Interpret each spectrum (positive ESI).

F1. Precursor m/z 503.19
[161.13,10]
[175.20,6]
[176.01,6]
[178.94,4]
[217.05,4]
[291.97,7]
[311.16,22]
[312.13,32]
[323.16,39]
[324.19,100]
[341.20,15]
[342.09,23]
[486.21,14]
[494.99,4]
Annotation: Best ion formula, uncertain: C26H31O10+. The call may need more than this one scan. Observed at 43.4 min. CE 35.

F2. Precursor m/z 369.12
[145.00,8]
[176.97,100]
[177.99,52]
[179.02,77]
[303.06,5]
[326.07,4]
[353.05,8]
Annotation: Best ion formula, uncertain: C17H21O9+. The call may need more than this one scan. Observed at 42.9 min. CE 35.

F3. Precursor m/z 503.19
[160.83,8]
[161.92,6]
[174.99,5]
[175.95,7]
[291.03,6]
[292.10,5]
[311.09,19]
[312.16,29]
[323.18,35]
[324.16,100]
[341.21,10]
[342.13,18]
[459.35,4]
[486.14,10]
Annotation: Best ion formula, uncertain: C26H31O10+. The call may need more than this one scan. Estimated probability 0.57. Observed at 43.4 min. CE 35.
Structure candidates for C26H32O11 [M+H-H2O]+, most likely first: Dehydrodiconiferyl alcohol 4-O-beta-D-glucopyranoside, COc1cc(C2Oc3c(OC)cc(C=CCO)cc3C2CO)ccc1OC1OC(CO)C(O)C(O)C1O: 0.14; none of these: 0.86

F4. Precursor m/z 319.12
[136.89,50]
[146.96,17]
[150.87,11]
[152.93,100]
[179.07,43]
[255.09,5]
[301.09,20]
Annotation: Best ion formula, uncertain: C17H19O6+. The call may need more than this one scan. Observed at 43.9 min. CE 35.

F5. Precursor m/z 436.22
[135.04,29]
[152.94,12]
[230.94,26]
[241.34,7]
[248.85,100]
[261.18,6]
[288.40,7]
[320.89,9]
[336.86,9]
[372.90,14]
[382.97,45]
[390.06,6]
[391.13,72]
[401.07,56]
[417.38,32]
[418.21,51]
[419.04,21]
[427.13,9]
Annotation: Best ion formula, uncertain: C19H34NO10+. The call may need more than this one scan. Observed at 46.3 min. CE 35.

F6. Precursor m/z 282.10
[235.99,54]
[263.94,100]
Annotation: Best ion formula, uncertain: C13H16NO6+. The call may need more than this one scan. Observed at 44.2 min. CE 35.

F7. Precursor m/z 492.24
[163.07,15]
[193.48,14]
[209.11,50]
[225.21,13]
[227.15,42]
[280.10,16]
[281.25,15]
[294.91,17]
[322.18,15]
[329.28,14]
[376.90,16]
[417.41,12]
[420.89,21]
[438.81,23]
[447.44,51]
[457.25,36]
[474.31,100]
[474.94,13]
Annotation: Best ion formula, uncertain: C22H38NO11+. The call may need more than this one scan. Observed at 44.2 min. CE 35.

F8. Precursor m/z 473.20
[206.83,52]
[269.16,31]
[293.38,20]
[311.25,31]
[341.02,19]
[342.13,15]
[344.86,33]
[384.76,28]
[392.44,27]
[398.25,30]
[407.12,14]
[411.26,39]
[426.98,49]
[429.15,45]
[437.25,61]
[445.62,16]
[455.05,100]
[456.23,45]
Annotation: Best ion formula, uncertain: C22H33O11+. The call may need more than this one scan. Observed at 43.3 min. CE 35.

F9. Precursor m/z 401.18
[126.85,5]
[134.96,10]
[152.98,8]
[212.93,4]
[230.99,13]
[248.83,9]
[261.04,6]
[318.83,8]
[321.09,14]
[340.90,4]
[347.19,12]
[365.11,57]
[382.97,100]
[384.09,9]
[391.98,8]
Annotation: Best ion formula, uncertain: C19H29O9+. The call may need more than this one scan. Observed at 43.7 min. CE 35.

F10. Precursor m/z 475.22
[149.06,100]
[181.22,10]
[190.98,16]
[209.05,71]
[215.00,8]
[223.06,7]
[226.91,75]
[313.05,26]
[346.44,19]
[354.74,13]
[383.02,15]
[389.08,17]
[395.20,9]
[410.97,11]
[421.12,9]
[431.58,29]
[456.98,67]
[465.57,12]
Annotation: Best ion formula, uncertain: C22H35O11+. The call may need more than this one scan. Observed at 46.3 min. CE 35.

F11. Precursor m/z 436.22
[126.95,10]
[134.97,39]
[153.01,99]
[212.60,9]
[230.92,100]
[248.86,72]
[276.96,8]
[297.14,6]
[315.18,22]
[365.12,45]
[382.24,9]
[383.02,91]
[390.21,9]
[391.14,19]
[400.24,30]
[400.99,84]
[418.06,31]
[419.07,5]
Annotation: Best ion formula, uncertain: C19H34NO10+. The call may need more than this one scan. Observed at 43.6 min. CE 35.

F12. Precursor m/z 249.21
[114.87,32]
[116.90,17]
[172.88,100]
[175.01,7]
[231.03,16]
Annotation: Best ion formula, uncertain: C13H29O4+. The call may need more than this one scan. Observed at 45.7 min. CE 35.

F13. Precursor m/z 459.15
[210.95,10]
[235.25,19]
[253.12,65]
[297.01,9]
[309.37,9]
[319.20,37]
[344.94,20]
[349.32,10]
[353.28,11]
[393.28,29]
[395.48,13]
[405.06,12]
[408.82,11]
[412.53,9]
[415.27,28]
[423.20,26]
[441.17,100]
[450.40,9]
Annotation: Best ion formula, uncertain: C20H27O12+. The call may need more than this one scan. Observed at 47.5 min. CE 35.

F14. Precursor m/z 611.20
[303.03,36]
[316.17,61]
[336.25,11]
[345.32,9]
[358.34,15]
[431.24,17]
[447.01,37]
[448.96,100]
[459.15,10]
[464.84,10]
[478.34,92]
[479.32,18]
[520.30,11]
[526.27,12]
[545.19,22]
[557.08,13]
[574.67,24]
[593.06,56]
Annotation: Best ion formula, uncertain: C28H35O15+. The call may need more than this one scan. Observed at 45.4 min. CE 35.

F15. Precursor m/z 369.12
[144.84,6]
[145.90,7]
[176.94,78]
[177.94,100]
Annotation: Best ion formula, uncertain: C17H21O9+. The call may need more than this one scan. Observed at 42.6 min. CE 35.

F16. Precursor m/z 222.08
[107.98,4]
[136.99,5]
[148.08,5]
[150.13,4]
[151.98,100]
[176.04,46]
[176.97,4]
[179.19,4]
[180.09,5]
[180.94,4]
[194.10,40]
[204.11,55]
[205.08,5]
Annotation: Best ion formula, uncertain: C11H12NO4+. The call may need more than this one scan. Observed at 42.1 min. CE 35.

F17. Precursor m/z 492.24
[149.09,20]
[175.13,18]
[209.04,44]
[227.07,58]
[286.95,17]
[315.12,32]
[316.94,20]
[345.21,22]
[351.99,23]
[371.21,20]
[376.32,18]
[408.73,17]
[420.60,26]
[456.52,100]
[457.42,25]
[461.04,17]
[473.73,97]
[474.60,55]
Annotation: Best ion formula, uncertain: C22H38NO11+. The call may need more than this one scan. Observed at 44.1 min. CE 35.

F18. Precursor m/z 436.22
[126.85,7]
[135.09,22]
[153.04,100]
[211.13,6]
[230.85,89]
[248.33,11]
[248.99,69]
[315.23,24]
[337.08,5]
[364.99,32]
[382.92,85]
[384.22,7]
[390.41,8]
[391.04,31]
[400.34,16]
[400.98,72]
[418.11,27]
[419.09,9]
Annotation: Best ion formula, uncertain: C19H34NO10+. The call may need more than this one scan. Observed at 43.5 min. CE 35.

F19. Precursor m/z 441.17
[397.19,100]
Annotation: Best ion formula, uncertain: C19H30NaO10+. The call may need more than this one scan. Observed at 46.4 min. CE 35.

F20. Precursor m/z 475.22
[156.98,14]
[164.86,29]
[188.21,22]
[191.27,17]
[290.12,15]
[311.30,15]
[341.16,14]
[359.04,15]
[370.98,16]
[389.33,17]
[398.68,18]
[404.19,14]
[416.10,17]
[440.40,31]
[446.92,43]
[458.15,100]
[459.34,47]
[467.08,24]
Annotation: Best ion formula, uncertain: C22H35O11+. The call may need more than this one scan. Observed at 44.2 min. CE 35.

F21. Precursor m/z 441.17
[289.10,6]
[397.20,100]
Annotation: Best ion formula, uncertain: C19H30NaO10+. The call may need more than this one scan. Observed at 46.5 min. CE 35.

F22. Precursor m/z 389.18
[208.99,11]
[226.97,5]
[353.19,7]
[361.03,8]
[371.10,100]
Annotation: Best ion formula, uncertain: C17H26N4NaO5+. The call may need more than this one scan. Observed at 44.7 min. CE 35.

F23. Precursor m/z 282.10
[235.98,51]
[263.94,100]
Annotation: Best ion formula, uncertain: C13H16NO6+. The call may need more than this one scan. Observed at 44.0 min. CE 35.

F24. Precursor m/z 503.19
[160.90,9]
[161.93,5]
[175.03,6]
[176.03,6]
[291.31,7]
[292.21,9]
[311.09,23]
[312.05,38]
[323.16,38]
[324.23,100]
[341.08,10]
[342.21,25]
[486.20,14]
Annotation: Best ion formula, uncertain: C26H31O10+. The call may need more than this one scan. Observed at 43.3 min. CE 35.

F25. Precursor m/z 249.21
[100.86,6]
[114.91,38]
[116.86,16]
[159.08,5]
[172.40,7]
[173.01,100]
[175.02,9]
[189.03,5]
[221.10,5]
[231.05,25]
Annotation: Best ion formula, uncertain: C13H29O4+. The call may need more than this one scan. Observed at 45.3 min. CE 35.

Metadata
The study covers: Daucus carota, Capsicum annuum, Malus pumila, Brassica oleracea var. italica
MS platform: LTQ-FT (Thermo Fisher Scientific)
Sample metadata: tissue: root; isolate: KDRI2022_SE62_KP004; organism: Daucus carota
Data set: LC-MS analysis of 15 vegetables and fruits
